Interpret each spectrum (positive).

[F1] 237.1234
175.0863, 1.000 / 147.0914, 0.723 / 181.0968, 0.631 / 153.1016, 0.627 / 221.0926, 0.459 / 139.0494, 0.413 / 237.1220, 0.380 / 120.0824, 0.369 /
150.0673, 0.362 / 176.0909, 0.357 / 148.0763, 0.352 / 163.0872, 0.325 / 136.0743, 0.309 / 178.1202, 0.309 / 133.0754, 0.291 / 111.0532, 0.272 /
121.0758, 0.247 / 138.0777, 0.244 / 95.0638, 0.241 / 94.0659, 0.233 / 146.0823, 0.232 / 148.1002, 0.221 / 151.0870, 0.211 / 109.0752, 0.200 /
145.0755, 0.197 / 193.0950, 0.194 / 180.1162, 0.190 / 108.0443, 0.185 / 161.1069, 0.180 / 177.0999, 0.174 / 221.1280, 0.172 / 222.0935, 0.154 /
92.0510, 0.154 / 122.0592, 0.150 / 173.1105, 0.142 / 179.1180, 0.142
Tentative composition C12H17N2O3+. Elutes at 0.8 min.
Peak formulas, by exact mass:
- 94.0659 C6H8N+
- 108.0443 C6H6NO+
- 109.0752 C6H9N2+
- 121.0758 C7H9N2+
- 122.0592 C7H8NO+
- 133.0754 C8H9N2+
- 138.0777 C7H10N2O+•
- 139.0494 C6H7N2O2+
- 145.0755 C9H9N2+
- 147.0914 C9H11N2+
- 148.0763 C9H10NO+
- 148.1002 C9H12N2+•
- 150.0673 C9H10O2+•
- 151.0870 C8H11N2O+
- 153.1016 C8H13N2O+
- 161.1069 C10H13N2+
- 163.0872 C9H11N2O+
- 175.0863 C10H11N2O+
- 179.1180 C10H15N2O+
- 181.0968 C9H13N2O2+
- 221.0926 C11H13N2O3+
- 237.1220 C12H17N2O3+ precursor

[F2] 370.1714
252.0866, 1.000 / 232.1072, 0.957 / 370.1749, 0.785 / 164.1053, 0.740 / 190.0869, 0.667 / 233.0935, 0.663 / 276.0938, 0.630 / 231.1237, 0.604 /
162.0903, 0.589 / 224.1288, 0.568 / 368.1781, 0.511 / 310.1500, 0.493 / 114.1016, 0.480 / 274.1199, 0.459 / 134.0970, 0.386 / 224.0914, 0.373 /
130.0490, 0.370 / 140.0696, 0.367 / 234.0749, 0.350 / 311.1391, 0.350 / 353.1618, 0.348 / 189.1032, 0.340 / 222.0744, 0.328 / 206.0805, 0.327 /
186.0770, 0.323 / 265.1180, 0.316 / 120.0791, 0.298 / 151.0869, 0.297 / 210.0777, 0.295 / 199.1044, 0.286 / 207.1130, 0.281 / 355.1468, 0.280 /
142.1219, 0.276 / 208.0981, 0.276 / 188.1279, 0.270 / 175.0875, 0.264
Mass differences fit C2H4O2 to 310.1500. By mass alone: 134.0970 C9H12N+, 114.1016 C5H12N3+. Elutes at 0.7 min.

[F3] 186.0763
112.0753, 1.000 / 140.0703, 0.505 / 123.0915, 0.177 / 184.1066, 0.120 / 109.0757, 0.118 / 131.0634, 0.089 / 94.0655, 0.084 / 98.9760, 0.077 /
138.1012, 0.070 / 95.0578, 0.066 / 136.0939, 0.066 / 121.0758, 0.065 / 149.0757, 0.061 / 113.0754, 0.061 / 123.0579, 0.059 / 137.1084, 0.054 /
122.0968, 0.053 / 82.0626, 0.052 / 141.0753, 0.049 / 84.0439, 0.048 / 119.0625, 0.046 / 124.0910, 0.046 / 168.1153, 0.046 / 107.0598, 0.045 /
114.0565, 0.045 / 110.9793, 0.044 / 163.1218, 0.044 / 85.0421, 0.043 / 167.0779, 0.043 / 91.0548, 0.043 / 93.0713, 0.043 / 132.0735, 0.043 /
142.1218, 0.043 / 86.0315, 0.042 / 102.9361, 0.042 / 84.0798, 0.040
Ion C8H12NO4+, likely [M+H]+ of C8H11NO4; structure open. Elutes at 0.8 min.
Peak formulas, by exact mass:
- 84.0439 C4H6NO+
- 84.0798 C5H10N+
- 91.0548 C7H7+
- 94.0655 C6H8N+
- 112.0753 C6H10NO+
- 140.0703 C7H10NO2+

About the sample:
Organism or sample type: Solanum tuberosum
Instrument: maXis Impact
Sample: treatment: Chips; strain: All Red; flesh color: Red; method: C18 reversed-phase, positive polarity, maXis Impact; material: potato tuber
Study: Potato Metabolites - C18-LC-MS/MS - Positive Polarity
